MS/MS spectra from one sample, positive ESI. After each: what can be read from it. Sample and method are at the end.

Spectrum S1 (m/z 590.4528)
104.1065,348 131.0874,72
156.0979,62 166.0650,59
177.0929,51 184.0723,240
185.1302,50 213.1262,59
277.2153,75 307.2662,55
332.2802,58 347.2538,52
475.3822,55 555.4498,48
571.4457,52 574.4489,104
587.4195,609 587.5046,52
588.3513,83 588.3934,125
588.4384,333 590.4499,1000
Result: Small ions: 104.1065 C5H14NO+. Possible markers: 104.1065 (choline). No formula scored well. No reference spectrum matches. RT = 611 s

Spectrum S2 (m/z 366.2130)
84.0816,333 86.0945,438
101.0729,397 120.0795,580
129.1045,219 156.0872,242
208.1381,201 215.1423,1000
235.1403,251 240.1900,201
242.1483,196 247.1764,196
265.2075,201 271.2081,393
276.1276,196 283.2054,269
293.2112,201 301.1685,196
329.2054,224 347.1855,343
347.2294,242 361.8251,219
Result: Small ions: 84.0816 C5H10N+. Possible markers: 84.0816 (lysine or pipecolate immonium). No formula scored well. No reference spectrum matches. RT = 223 s

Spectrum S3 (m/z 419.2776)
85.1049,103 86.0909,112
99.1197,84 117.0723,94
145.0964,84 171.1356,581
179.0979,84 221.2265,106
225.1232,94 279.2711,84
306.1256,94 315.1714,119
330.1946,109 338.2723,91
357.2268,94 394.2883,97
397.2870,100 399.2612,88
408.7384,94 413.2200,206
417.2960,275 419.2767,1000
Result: Small ions: 145.0964 C6H13N2O2+. No formula scored well. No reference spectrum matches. RT = 606 s

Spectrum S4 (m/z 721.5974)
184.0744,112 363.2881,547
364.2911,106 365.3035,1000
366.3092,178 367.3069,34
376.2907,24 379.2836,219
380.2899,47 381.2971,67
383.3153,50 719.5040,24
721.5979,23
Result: Best ion formula, uncertain: C42H82NaO7+. This ion alone may not settle the call. RT = 629 s.
Fragment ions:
- 721.5979 C42H82NaO7+ (precursor)
- 383.3153 C23H43O4+

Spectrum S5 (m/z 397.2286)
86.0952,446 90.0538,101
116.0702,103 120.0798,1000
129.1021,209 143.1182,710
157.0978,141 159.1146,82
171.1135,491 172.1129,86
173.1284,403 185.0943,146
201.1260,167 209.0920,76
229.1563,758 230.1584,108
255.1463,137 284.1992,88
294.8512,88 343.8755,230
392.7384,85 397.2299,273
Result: Small ions: 172.1129 C12H14N+, 143.1182 C7H15N2O+, 116.0702 C5H10NO2+, 90.0538 C3H8NO2+, 86.0952 C5H12N+. Possible markers: 86.0952 (leucine or isoleucine immonium). No formula scored well. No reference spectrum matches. RT = 183 s

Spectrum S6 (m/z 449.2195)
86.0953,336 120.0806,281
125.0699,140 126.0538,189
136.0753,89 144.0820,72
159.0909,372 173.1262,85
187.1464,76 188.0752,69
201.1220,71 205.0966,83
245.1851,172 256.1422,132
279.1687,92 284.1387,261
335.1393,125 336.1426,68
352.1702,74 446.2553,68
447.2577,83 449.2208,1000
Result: Small ions: 159.0909 C10H11N2+, 120.0806 C8H10N+, 86.0953 C5H12N+. Possible markers: 159.0909 (tryptophan immonium), 120.0806 (phenylalanine immonium), 86.0953 (leucine or isoleucine immonium). No formula scored well. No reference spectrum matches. RT = 212 s

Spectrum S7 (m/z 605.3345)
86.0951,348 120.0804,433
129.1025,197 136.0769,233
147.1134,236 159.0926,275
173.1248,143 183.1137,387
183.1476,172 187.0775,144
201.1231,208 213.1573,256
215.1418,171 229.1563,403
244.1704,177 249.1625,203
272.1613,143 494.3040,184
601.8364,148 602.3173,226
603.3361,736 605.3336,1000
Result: Small ions: 129.1025 C6H13N2O+, 120.0804 C8H10N+, 86.0951 C5H12N+. Possible markers: 120.0804 (phenylalanine immonium), 86.0951 (leucine or isoleucine immonium). No formula scored well. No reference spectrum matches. RT = 227 s

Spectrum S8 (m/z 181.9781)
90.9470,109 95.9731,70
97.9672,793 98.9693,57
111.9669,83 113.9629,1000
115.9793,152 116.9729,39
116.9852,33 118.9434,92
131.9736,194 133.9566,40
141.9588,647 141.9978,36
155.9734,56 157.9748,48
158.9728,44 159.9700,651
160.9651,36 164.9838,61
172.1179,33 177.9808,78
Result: Likely inorganic or metal-containing ion. RT = 900 s

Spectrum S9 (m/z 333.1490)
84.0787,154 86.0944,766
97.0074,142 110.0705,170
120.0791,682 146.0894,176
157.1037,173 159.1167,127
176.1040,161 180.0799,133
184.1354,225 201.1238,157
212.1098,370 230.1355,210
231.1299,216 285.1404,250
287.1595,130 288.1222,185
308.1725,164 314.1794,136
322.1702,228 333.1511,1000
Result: Small ions: 159.1167 C12H15+, 110.0705 C5H8N3+. Possible markers: 110.0705 (histidine immonium). No formula scored well. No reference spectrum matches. RT = 187 s

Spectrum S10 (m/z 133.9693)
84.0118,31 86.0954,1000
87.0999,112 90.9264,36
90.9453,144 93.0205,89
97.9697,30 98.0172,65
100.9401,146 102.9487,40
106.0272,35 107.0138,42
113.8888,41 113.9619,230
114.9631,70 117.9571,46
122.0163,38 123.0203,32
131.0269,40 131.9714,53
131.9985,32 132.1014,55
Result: Precursor loses HF to 113.9619. No formula scored well. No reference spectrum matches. RT = 899 s

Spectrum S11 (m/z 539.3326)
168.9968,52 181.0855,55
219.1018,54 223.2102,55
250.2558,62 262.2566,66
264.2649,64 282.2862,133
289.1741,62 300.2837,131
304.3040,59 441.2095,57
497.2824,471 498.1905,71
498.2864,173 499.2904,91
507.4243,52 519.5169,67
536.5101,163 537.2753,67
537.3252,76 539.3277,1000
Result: Precursor loses C3H6 to 497.2824. No formula scored well. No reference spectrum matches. RT = 750 s

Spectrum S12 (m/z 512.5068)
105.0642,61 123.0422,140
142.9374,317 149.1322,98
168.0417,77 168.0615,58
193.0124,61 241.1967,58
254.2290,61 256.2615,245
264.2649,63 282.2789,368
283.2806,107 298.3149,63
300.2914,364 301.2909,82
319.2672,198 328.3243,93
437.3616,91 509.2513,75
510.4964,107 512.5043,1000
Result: Best ion formula, uncertain: C32H66NO3+. RT = 746 s

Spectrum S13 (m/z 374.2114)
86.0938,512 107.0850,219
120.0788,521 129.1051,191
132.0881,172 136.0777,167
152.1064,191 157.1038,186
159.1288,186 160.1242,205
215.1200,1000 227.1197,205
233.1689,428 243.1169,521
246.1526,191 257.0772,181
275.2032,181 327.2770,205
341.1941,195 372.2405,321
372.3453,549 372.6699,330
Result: Best ion formula, uncertain: C17H32N3O4S+. RT = 226 s.
Fragment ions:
- 275.2032 C15H31O2S+ (C2HN3O2 lost)
- 246.1526 C12H24NO2S+
- 243.1169 C11H19N2O2S+
- 233.1689 C11H25N2OS+
- 227.1197 C11H19N2OS+
- 215.1200 C10H19N2OS+
- 160.1242 C12H16+•
- 157.1038 C9H17S+
- 152.1064 C9H14NO+
- 136.0777 C5H14NOS+
- 107.0850 C8H11+

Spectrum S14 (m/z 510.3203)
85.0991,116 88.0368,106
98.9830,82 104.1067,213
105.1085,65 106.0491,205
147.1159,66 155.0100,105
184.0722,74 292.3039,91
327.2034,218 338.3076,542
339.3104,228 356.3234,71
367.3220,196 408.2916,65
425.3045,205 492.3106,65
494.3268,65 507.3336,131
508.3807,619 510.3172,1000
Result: Best ion formula, uncertain: C24H49NO8P+. RT = 517 s.
Fragment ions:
- 510.3172 C24H49NO8P+ (precursor)
- 492.3106 C24H47NO7P+ (H2O lost)
- 367.3220 C23H43O3+
- 327.2034 C17H29NO5+•
- 184.0722 C5H15NO4P+
- 155.0100 C3H8O5P+
- 147.1159 C11H15+
- 106.0491 C3H8NO3+
- 104.1067 C5H14NO+
- 98.9830 H4O4P+

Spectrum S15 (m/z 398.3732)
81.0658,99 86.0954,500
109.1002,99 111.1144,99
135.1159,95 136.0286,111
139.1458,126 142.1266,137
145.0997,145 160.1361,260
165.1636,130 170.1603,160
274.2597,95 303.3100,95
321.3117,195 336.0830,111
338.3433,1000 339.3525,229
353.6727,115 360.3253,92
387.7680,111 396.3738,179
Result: Small ions: 165.1636 C12H21+, 86.0954 C5H12N+. Possible markers: 86.0954 (leucine or isoleucine immonium). Formula candidates: C23H48N3O2+ (score 0.12, explains 42%). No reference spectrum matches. RT = 696 s

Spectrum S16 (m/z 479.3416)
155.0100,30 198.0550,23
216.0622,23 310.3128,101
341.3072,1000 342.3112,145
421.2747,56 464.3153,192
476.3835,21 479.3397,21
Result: Best ion formula, uncertain: C28H47O6+. A better scan would help confirm this. RT = 502 s

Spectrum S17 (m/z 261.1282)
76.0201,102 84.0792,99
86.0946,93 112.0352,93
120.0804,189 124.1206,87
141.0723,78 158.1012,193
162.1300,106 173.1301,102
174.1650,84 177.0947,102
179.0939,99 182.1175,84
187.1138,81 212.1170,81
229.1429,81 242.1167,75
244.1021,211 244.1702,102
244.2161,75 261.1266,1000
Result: No formula scored well. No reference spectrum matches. RT = 202 s

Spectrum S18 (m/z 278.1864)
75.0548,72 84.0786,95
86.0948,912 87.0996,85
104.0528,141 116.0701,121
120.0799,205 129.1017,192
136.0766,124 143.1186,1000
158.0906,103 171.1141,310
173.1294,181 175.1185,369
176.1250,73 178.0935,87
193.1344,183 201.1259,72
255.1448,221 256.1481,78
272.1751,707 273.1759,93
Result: Small ions: 143.1186 C7H15N2O+, 120.0799 C8H10N+, 116.0701 C5H10NO2+, 75.0548 C2H7N2O+. Possible markers: 120.0799 (phenylalanine immonium). No formula scored well. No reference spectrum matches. RT = 139 s

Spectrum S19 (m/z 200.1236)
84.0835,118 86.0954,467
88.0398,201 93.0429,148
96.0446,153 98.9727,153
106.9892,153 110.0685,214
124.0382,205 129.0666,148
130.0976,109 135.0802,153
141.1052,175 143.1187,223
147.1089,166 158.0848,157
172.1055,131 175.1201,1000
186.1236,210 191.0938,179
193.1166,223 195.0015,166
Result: Small ions: 86.0954 C5H12N+. Possible markers: 86.0954 (leucine or isoleucine immonium). No formula scored well. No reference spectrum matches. RT = 52 s

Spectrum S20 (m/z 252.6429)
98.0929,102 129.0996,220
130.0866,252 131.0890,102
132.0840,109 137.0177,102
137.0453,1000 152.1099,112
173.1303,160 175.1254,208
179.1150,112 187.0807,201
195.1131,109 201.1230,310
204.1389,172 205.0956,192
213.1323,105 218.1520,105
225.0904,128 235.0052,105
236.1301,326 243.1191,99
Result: No formula scored well. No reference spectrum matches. RT = 85 s

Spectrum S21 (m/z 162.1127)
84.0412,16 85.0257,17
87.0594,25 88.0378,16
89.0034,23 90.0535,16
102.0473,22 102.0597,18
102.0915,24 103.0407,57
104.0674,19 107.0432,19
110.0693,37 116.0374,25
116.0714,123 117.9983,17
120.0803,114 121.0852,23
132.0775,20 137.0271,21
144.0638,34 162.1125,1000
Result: The ion is C7H16NO3+. RT = 19 s

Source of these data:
Organism or sample type: Mus musculus
MS platform: maXis
Preparation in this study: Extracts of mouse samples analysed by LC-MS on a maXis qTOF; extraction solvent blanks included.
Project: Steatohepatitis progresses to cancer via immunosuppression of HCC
